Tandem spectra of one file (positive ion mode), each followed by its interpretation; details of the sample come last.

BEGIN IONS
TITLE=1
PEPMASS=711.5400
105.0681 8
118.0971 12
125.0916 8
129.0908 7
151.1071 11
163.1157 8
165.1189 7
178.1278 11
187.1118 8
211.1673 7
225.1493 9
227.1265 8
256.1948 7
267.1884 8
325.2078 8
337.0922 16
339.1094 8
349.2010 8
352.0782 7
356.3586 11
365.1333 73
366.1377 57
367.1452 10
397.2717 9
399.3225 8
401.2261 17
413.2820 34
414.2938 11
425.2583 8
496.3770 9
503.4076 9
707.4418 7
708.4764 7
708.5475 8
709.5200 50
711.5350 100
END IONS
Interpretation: Small ions: 151.1071 C5H15N2O3+, 129.0908 C7H13O2+, 118.0971 C4H12N3O+. RT = 9.9 min

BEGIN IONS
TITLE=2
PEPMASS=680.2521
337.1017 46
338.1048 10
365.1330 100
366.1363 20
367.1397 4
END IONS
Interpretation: Ranked ion formulas (unconfirmed): C30H43NNaO15+ (score 0.16, explains 93%). RT = 10.2 min

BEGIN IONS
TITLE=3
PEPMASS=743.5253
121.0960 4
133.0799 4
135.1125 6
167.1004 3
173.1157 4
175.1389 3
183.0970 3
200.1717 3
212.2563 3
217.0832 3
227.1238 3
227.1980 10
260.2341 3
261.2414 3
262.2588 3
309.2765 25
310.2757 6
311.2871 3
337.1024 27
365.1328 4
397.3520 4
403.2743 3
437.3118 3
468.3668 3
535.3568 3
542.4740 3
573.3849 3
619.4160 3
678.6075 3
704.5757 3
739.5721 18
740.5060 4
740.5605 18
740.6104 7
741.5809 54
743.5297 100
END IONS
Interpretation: Small ions: 135.1125 C5H15N2O2+, 121.0960 C4H13N2O2+. RT = 10.2 min

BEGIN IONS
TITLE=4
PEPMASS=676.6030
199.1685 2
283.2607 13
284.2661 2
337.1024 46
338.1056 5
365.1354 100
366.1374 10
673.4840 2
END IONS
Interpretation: Tentative composition C39H82NO7+. RT = 10.5 min

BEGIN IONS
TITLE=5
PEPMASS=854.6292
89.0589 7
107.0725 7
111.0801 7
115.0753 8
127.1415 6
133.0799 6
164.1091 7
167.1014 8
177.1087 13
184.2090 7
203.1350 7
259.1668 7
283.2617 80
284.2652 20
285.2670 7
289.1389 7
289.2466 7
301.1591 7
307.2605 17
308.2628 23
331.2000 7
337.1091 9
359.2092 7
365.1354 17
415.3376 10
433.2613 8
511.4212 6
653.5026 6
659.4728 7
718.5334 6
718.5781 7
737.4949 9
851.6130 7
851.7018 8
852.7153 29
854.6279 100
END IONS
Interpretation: Small ions: 115.0753 C6H11O2+, 111.0801 C7H11O+, 89.0589 C4H9O2+. RT = 10.6 min

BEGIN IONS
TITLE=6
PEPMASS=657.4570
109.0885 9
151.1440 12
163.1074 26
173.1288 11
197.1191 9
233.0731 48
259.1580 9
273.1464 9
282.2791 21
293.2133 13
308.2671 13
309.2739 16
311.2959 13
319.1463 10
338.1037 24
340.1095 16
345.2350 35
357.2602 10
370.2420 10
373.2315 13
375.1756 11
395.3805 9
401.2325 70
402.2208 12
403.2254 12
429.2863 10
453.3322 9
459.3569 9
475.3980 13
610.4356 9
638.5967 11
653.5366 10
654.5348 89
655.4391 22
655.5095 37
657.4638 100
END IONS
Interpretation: Small ions: 163.1074 C6H15N2O3+. RT = 10.6 min

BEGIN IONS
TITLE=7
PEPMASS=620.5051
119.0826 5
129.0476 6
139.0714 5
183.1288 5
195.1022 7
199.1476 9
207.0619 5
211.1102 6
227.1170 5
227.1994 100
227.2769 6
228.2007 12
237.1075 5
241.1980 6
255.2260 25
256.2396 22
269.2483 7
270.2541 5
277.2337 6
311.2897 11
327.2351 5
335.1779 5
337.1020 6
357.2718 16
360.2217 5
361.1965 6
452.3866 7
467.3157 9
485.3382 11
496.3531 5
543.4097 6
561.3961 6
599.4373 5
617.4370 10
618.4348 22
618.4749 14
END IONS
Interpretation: Ion formula C34H70NO8+; adduct and structure open. A better scan would help confirm this. RT = 10.7 min

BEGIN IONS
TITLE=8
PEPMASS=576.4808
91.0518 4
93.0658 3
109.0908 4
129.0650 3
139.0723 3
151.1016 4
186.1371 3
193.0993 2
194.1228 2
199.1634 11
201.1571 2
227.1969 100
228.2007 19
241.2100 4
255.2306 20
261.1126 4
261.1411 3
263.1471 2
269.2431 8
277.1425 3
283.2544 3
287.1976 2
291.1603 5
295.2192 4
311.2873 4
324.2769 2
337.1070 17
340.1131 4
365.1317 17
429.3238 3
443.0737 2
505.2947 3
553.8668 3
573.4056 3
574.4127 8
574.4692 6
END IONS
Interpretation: Tentative composition C32H66NO7+. Much of the strong signal is not assigned to this ion. RT = 10.8 min

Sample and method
Source: Homo sapiens
Mass spectrometer: maXis
Study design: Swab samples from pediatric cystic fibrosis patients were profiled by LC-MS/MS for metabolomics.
Method: maXis LC-MS/MS
Clinical group: pediatric cystic fibrosis
Data set: Pediatric CF samples
MassIVE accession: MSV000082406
